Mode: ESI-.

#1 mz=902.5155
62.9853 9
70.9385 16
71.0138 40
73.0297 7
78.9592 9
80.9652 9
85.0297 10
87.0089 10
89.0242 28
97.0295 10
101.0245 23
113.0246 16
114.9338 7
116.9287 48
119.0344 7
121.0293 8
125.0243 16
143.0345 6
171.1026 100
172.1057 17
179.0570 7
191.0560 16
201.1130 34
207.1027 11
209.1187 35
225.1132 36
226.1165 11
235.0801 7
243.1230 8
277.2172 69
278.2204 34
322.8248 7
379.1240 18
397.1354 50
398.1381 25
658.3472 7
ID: Fragments with one fitting formula: 125.0243 C6H5O3-, 113.0246 C5H5O3-, 101.0245 C4H5O3-, 97.0295 C5H5O2-, 89.0242 C3H5O3-, 87.0089 C3H3O3-, 85.0297 C4H5O2-, 73.0297 C3H5O2-, 71.0138 C3H3O2-. No formula scored well. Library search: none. Energy setting: 27.5.

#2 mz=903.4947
71.0138 25 C3H3O2-
80.9652 4
83.0503 5 C5H7O-
85.0295 6 C4H5O2-
87.0086 7 C3H3O3-
89.0245 18 C3H5O3-
95.0137 3
99.9259 7
101.0244 17 C4H5O3-
113.0248 7 C5H5O3-
116.9286 66
117.9287 4
119.0351 5 C4H7O4-
125.0242 7 C6H5O3-
125.0974 4 C8H13O-
127.1131 4 C8H15O-
161.0453 4
163.1126 5 C11H15O-
171.1027 7 C9H15O3-
179.0558 6 C6H11O6-
191.0559 4 C7H11O6-
201.1131 80 C10H17O4-
209.1181 100 C12H17O3-
210.1210 8
227.1292 12 C12H19O4-
235.0820 4 C9H15O7-
277.2172 71 C18H29O2-
278.2197 8
379.1237 10
397.1346 55 C15H25O12-
398.1380 5
415.1456 16 C15H27O13-
581.2410 4
675.3604 3
903.4877 9 precursor
ID: Tentative composition C45H75O18-. Energy setting: 27.5.

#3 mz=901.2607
69.0345 9 C4H5O-
71.0138 6 C3H3O2-
85.0293 4
89.0244 6 C3H5O3-
93.0346 9 C6H5O-
97.0294 15 C5H5O2-
101.0243 4
111.0452 3
141.0193 4 C6H5O4-
149.0607 4 C9H9O2-
173.0452 5 C7H9O5-
191.0559 35 C7H11O6-
193.0502 5 C10H9O4-
547.1663 100 C23H31O15-
548.1705 10
ID: Tentative composition C39H49O24-. Energy setting: 27.5.

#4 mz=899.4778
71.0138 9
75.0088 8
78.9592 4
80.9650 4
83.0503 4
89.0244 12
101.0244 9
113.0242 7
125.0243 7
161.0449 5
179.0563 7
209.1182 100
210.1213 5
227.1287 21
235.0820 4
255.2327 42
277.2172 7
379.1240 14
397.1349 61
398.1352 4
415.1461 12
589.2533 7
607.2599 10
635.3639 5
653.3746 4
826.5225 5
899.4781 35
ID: Fragments with one fitting formula: 125.0243 C6H5O3-, 113.0242 C5H5O3-, 101.0244 C4H5O3-, 89.0244 C3H5O3-, 75.0088 C2H3O3-, 71.0138 C3H3O2-. No formula scored well. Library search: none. Energy setting: 27.5.

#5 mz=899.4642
71.0138 20 C3H3O2-
73.0293 3
81.0346 3
85.0295 6 C4H5O2-
87.0087 5 C3H3O3-
89.0244 16 C3H5O3-
97.0295 10 C5H5O2-
101.0244 16 C4H5O3-
109.0659 34 C7H9O-
113.0246 9 C5H5O3-
119.0349 4 C4H7O4-
123.0454 4 C7H7O2-
125.0244 6 C6H5O3-
161.0453 4
163.1128 20 C11H15O-
179.0565 5 C6H11O6-
181.1241 5 C11H17O2-
195.1389 8 C12H19O2-
207.1025 88 C12H15O3-
208.1054 5
209.1182 7 C12H17O3-
221.0661 3
223.1338 4
225.1131 48 C12H17O4-
235.0813 4
275.2008 4
291.1956 3
293.2122 100 C18H29O3-
294.2160 9
397.1349 40 C15H25O12-
415.1457 17 C15H27O13-
605.2461 10 C27H41O15-
623.2549 11 C27H43O16-
881.4542 3
899.4644 54 precursor
ID: Tentative composition C45H71O18-. Energy setting: 27.5.

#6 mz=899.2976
85.0294 6 C4H5O2-
87.0087 5 C3H3O3-
93.0346 21 C6H5O-
134.0373 4
135.0452 21 C8H7O2-
160.0166 7
173.0454 9 C7H9O5-
179.0347 5 C9H7O4-
191.0560 100 C7H11O6-
192.0592 5
257.0817 6 C15H13O4-
308.0903 4
351.0716 4 C16H15O9-
352.0792 7
449.1451 33 C22H25O10-
450.1477 6
ID: Tentative composition C44H51O20-. Energy setting: 27.5.

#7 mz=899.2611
67.0189 12 C4H3O-
69.0345 3
71.0139 4
87.0088 17 C3H3O3-
93.0346 100 C6H5O-
111.0452 13 C6H7O2-
134.0374 11 C8H6O2-•
135.0451 7 C8H7O2-
173.0454 41 C7H9O5-
178.0273 6
191.0560 33 C7H11O6-
227.0347 12 C13H7O4-
255.0298 17
284.0324 22 C15H8O6-•
285.0399 22 C15H9O6-
293.1046 4
431.0977 37 C21H19O10-
432.1001 5
449.1451 48 C22H25O10-
450.1483 7
467.1557 83 C22H27O11-
468.1592 9
ID: Tentative composition C43H47O21-. Class: Flavonoids. Energy setting: 27.5.

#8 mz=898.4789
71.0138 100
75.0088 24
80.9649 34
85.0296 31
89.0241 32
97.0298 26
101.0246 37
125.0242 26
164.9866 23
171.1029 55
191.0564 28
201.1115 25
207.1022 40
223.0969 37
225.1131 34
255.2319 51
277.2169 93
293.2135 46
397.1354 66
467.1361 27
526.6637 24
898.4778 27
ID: Fragments with one fitting formula: 171.1029 C9H15O3-, 101.0246 C4H5O3-, 97.0298 C5H5O2-, 89.0241 C3H5O3-, 85.0296 C4H5O2-, 75.0088 C2H3O3-, 71.0138 C3H3O2-. No formula scored well. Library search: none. Energy setting: 27.5.

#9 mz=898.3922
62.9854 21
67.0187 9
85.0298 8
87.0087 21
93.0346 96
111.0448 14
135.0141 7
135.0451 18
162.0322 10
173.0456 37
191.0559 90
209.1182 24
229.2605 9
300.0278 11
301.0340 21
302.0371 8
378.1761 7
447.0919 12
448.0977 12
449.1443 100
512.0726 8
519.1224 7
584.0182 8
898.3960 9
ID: Fragments with one fitting formula: 93.0346 C6H5O-, 87.0087 C3H3O3-, 85.0298 C4H5O2-, 67.0187 C4H3O-. No formula scored well. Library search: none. Energy setting: 27.5.

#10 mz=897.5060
71.0138 100 C3H3O2-
73.0294 4 C3H5O2-
75.0086 5 C2H3O3-
83.0137 4
85.0295 9 C4H5O2-
87.0088 8 C3H3O3-
89.0244 18 C3H5O3-
97.0293 5 C5H5O2-
99.0087 4
101.0244 18 C4H5O3-
109.0658 5 C7H9O-
113.0244 11 C5H5O3-
119.0352 5 C4H7O4-
125.0244 8 C6H5O3-
161.0450 5 C6H9O5-
163.1129 3
171.1026 48 C9H15O3-
179.0555 3
199.0975 9 C10H15O4-
201.1131 9 C10H17O4-
207.1025 12 C12H15O3-
209.1185 7 C12H17O3-
221.1180 27 C13H17O3-
225.1129 9 C12H17O4-
235.0825 7 C9H15O7-
239.1281 12
255.2328 68 C16H31O2-
256.2356 5
277.2172 16 C18H29O2-
305.0881 3
379.1240 6 C15H23O11-
397.1349 47 C15H25O12-
415.1456 12 C15H27O13-
861.4877 7 C43H73O17- (loss of 2 H2O)
897.4937 14
ID: C43H77O19-; most likely C43H78O19 as [M-H]-. No structure assigned. Energy setting: 27.5.

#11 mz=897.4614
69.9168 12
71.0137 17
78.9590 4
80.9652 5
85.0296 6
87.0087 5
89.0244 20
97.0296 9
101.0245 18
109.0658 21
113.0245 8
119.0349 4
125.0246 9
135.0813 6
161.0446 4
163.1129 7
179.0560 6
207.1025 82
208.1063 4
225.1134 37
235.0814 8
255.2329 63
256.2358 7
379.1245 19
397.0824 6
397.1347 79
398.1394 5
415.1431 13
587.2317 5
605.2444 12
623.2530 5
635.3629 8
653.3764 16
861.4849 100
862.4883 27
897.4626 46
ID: Precursor loses HCl to 861.4849. Fragments with one fitting formula: 163.1129 C11H15O-, 125.0246 C6H5O3-, 113.0245 C5H5O3-, 109.0658 C7H9O-, 101.0245 C4H5O3-, 97.0296 C5H5O2-, 89.0244 C3H5O3-, 87.0087 C3H3O3-, 85.0296 C4H5O2-, 71.0137 C3H3O2-. No formula scored well. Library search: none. Energy setting: 27.5.

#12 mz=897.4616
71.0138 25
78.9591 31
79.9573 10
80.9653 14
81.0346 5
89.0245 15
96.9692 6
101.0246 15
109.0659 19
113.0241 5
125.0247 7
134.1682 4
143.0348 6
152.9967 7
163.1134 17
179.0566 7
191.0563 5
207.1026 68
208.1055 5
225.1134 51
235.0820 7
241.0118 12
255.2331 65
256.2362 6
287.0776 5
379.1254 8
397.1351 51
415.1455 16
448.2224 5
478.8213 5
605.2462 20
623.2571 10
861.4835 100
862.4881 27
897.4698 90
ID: Fragments with one fitting formula: 163.1134 C11H15O-, 125.0247 C6H5O3-, 109.0659 C7H9O-, 101.0246 C4H5O3-, 89.0245 C3H5O3-, 71.0138 C3H3O2-. No formula scored well. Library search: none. Energy setting: 27.5.

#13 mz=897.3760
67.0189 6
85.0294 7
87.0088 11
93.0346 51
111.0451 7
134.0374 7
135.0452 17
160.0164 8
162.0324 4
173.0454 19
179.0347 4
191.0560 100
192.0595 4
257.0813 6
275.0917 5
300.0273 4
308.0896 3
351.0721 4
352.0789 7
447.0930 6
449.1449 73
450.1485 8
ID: Fragments with one fitting formula: 111.0451 C6H7O2-, 93.0346 C6H5O-, 87.0088 C3H3O3-, 85.0294 C4H5O2-, 67.0189 C4H3O-. No formula scored well. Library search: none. Energy setting: 27.5.

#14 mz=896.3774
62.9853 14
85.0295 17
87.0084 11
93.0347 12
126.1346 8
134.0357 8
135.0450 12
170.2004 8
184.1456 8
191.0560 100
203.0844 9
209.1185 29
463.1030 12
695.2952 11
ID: Fragments with one fitting formula: 134.0357 C6H4N3O-, 93.0347 C6H5O-, 87.0084 C3H3O3-, 85.0295 C4H5O2-. No formula scored well. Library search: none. Energy setting: 27.5.

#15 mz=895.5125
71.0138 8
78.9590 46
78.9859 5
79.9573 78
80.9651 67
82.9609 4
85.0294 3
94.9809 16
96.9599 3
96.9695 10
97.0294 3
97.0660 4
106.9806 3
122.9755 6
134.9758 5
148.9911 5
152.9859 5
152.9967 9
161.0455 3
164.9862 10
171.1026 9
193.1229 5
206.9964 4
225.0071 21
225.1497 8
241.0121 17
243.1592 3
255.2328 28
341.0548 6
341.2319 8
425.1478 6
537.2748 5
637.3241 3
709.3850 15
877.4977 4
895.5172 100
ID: Fragments with one fitting formula: 97.0660 C6H9O-, 71.0138 C3H3O2-. No formula scored well. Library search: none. Energy setting: 27.5.

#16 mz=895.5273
71.0138 16 C3H3O2-
72.9931 3
78.9591 4
83.0503 3
85.0299 4 C4H5O2-
87.0085 3
88.9881 12 C2HO4-
89.0244 16 C3H5O3-
97.0294 3
101.0244 12 C4H5O3-
113.0244 7 C5H5O3-
125.0244 5 C6H5O3-
161.0456 3
163.1138 4
179.0564 3
209.1181 100 C12H17O3-
210.1212 4
227.1283 13
235.0815 5
255.2327 56 C16H31O2-
256.2370 5
379.1247 12 C15H23O11-
397.1344 44 C15H25O12-
398.1375 4
415.1443 9
653.3760 3
ID: Tentative composition C44H79O18-. Energy setting: 27.5.

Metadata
Species named by the depositors: Nyssa sinensis
Instrument: Q Exactive
Data set: Reference metabolome of Nyssa sinensis, several tissues, redundant spectra removed
